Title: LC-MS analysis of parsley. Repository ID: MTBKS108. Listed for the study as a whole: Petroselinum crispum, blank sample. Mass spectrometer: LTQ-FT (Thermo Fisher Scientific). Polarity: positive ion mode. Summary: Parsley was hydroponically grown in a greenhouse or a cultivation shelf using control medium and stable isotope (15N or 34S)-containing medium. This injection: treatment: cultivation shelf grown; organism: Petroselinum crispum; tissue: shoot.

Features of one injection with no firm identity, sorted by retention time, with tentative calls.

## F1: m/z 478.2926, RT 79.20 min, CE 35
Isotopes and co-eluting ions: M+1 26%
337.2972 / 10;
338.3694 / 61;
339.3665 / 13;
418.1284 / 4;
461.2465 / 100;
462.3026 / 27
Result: Ion formula probably C23H45NO7P+. Some main peaks are unassigned, so the spectrum may be mixed.

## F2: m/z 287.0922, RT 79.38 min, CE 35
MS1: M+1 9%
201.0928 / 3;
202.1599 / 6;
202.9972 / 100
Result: Tentative formulas, best first: C16H15O5+ (56% of fragment height).

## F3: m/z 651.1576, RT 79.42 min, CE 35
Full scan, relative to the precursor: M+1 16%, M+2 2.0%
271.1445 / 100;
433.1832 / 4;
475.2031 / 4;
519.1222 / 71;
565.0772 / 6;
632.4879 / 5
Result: Tentative formulas, best first: C21H37N2O17P2+ (76% of fragment height).

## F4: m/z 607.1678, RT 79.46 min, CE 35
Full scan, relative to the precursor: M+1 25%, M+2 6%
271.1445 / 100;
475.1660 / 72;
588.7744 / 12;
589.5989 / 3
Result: Tentative formulas, best first: C38H27N2O4S+ (54% of fragment height); C32H28N2NaO9+ (54% of fragment height).

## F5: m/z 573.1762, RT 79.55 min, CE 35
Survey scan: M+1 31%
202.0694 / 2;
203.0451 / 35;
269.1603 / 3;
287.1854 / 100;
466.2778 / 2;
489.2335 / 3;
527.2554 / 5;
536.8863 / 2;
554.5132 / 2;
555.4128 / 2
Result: Tentative formulas, best first: C20H33N2O17+ (53% of fragment height).

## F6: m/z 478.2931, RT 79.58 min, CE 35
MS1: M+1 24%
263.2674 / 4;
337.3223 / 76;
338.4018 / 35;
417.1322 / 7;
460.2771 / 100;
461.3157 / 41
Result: Ion formula probably C23H45NO7P+. This scan alone may not settle the call. Some main peaks are unassigned, so the spectrum may be mixed.

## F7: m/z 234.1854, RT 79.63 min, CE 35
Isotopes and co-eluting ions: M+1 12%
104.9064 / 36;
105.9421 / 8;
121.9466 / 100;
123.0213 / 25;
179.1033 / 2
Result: Ion formula probably C15H24NO+. This scan alone may not settle the call. Some main peaks are unassigned, so the spectrum may be mixed.

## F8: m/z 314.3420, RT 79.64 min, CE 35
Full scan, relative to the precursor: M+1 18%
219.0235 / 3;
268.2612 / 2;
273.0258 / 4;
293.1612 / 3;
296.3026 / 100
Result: Ion formula probably C20H44NO+. This scan alone may not settle the call. Some main peaks are unassigned, so the spectrum may be mixed.
